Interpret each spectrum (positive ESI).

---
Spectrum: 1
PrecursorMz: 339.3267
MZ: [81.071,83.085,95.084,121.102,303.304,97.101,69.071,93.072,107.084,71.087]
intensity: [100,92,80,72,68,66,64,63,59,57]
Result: Likely formula C22H42O2 ([M+H]+, ion C22H43O2+). (p = 0.83). tR 542 s.
Peak formulas, by exact mass: m/z 303.304 C22H39+ (loss of 2 H2O); m/z 121.102 C9H13+; m/z 97.101 C7H13+; m/z 95.084 C7H11+; m/z 83.085 C6H11+; m/z 81.071 C6H9+; m/z 71.087 C5H11+; m/z 69.071 C5H9+

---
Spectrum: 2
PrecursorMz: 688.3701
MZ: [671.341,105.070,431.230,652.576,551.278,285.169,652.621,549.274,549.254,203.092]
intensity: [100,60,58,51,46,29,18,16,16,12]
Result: Precursor loses NH3 to 671.341. Low-mass fragments fit 105.070 C8H9+. Tentative formulas, best first: C37H54NO11+ (score 0.34, explains 78%); C43H50N3O5+ (score 0.08, explains 81%). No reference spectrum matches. tR 541 s.

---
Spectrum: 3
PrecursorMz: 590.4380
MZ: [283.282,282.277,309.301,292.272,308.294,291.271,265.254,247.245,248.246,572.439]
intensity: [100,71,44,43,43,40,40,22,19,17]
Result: Formula: undetermined. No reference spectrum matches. tR 540 s.

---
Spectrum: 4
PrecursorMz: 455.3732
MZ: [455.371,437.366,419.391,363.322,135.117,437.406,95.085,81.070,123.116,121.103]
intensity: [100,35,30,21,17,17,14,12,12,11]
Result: Best ion formula, uncertain: C27H51O5+. (p = 0.65). tR 542 s.
Peak formulas, by exact mass: m/z 455.371 C27H51O5+ (precursor); m/z 437.366 C27H49O4+ (loss of H2O); m/z 135.117 C10H15+; m/z 123.116 C9H15+; m/z 121.103 C9H13+; m/z 95.085 C7H11+; m/z 81.070 C6H9+
Candidates for C27H50O5 [M+H]+, with the chance of each: CC(=CCCC(=O)CC(=O)OCC(O)CO)CCCC(C)CCCC(C)CCCC(C)C: 0.15; other: 0.85

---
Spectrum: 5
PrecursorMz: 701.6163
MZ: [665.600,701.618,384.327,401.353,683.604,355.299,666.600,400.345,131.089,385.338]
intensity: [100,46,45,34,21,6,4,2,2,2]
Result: Tentatively CCCCCCC(O)CCCCCCCCCCC(=O)NCc1cccc(CNC(=O)CCCCCCCCCCC(O)CCCCCC)c1 or a related isomer (C44H80N2O4, [M+H]+). Likely class: Fatty Acyls. (p = 0.55). tR 544 s.
Peak formulas, by exact mass: m/z 701.618 C44H81N2O4+ (precursor); m/z 683.604 C44H79N2O3+ (loss of H2O); m/z 665.600 C44H77N2O2+ (loss of 2 H2O); m/z 401.353 C26H45N2O+; m/z 384.327 C26H42NO+
Candidates for C44H80N2O4 [M+H]+, with the chance of each: CCCCCCC(O)CCCCCCCCCCC(=O)NCc1cccc(CNC(=O)CCCCCCCCCCC(O)CCCCCC)c1: 0.55; CCCCCCC(O)CCCCCCCCCCC(=O)NCc1ccc(CNC(=O)CCCCCCCCCCC(O)CCCCCC)cc1: 0.05; other: 0.40

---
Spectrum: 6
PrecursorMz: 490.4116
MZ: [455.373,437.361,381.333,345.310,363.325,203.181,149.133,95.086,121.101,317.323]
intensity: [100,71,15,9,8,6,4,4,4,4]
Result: A weak lead: MG 24:1;O2, C27H52O6, [M+NH4]+. (p = 0.54). tR 541 s.
Peak formulas, by exact mass: m/z 455.373 C27H51O5+ (loss of H2O + NH3); m/z 437.361 C27H49O4+ (loss of 2 H2O + NH3); m/z 363.325 C24H43O2+; m/z 203.181 C15H23+

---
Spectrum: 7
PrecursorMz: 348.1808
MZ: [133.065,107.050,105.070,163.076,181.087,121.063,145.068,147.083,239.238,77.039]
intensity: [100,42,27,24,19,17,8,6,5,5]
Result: Likely formula C19H22O5 ([M+NH4]+, ion C19H26NO5+). (p = 0.74). tR 543 s.
Peak formulas, by exact mass: m/z 181.087 C10H13O3+; m/z 163.076 C10H11O2+; m/z 133.065 C9H9O+; m/z 121.063 C8H9O+; m/z 107.050 C7H7O+; m/z 105.070 C8H9+; m/z 77.039 C6H5+
Candidates for C19H22O5 [M+NH4]+, with the chance of each: OCC(O)COc1ccc(Cc2ccc(OCC3CO3)cc2)cc1: 0.14; OCC(O)COc1ccccc1Cc1ccccc1OCC1CO1: 0.06; OCC(O)COc1ccccc1Cc1ccc(OCC2CO2)cc1: 0.05; other: 0.75

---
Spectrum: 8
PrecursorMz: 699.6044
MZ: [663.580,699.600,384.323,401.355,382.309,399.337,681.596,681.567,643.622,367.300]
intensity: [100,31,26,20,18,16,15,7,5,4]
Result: Best ion formula, uncertain: C44H79N2O4+. This ion alone may not settle the call. (p = 0.54). tR 545 s.
Peak formulas, by exact mass: m/z 699.600 C44H79N2O4+ (precursor); m/z 681.596 C44H77N2O3+ (loss of H2O); m/z 663.580 C44H75N2O2+ (loss of 2 H2O); m/z 401.355 C26H45N2O+; m/z 399.337 C26H43N2O+; m/z 382.309 C26H40NO+

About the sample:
Source given for the study: unidentified soil organisms
Acquired on: TripleTOF 5600
Study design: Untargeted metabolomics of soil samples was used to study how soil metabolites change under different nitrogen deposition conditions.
Material: soil
Method: positive mode, TripleTOF 5600
Dataset: Nitrogen deposition soil samples
Tags: untargeted soil metabolomics
